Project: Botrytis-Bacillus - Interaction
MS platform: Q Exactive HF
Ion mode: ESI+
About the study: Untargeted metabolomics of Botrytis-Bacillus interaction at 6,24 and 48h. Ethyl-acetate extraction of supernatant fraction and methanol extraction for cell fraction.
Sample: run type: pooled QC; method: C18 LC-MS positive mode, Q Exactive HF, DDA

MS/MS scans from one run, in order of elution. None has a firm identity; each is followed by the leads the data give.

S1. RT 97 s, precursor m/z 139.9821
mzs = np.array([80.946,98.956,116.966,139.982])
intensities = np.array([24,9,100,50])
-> Likely inorganic or metal-containing ion. This scan alone may not settle the call. (p = 0.78)

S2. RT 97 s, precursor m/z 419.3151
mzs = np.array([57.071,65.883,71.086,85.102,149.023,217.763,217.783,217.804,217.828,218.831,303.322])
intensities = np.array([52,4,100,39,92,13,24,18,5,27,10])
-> Ion C26H43O4+, likely [M+H]+ of C26H42O4; structure open. (p = 0.95).
Fragment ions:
- m/z 57.071 C4H9+
- m/z 71.086 C5H11+
- m/z 85.102 C6H13+
- m/z 149.023 C8H5O3+
Candidates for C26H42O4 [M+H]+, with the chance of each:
- Diisononyl phthalate, CC(C)CCCCCCOC(=O)c1ccccc1C(=O)OCCCCCCC(C)C (30%)
- Bis(3,5,5-trimethylhexyl) phthalate, CC(CCOC(=O)c1ccccc1C(=O)OCCC(C)CC(C)(C)C)CC(C)(C)C (5%)
- bis(2,4-dimethylheptyl) benzene-1,2-dicarboxylate, CCCC(C)CC(C)COC(=O)c1ccccc1C(=O)OCC(C)CC(C)CCC (3%)
- none of these (62%)

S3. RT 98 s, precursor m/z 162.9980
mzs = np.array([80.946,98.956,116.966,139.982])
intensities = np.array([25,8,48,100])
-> Likely inorganic or metal-containing ion. (p = 0.80)

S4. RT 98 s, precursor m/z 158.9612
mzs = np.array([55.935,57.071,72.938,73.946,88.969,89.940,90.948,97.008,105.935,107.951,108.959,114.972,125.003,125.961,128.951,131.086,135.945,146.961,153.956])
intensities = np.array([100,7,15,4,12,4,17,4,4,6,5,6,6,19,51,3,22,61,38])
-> Likely inorganic or metal-containing ion. (p = 0.80)

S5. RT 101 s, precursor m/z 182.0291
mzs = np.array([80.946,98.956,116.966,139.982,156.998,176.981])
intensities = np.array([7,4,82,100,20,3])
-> Likely inorganic or metal-containing ion. (p = 0.80)

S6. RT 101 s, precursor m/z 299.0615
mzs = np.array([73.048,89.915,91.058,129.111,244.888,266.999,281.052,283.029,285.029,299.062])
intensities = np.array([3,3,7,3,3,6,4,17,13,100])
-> Likely metal adduct ion. (p = 0.52)

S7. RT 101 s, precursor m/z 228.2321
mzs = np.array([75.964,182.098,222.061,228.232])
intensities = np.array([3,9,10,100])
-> The ion is C14H30NO+. This scan alone may not settle the call.

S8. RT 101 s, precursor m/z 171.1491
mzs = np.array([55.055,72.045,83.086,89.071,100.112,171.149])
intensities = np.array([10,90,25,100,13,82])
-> Ion C9H19N2O+, likely [M+H]+ of C9H18N2O; structure open. (p = 0.90).
Fragment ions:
- m/z 55.055 C4H7+
- m/z 72.045 C3H6NO+ (C6H13N lost)
- m/z 83.086 C6H11+ (C3H8N2O lost)
- m/z 89.071 C3H9N2O+ (C6H10 lost)
- m/z 100.112 C6H14N+ (C3H5NO lost)
- m/z 171.149 C9H19N2O+ (precursor)
Candidates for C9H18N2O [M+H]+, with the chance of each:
- 3-Cyclohexyl-1,1-dimethylurea, CN(C)C(=O)NC1CCCCC1 (28%)
- none of these (72%)
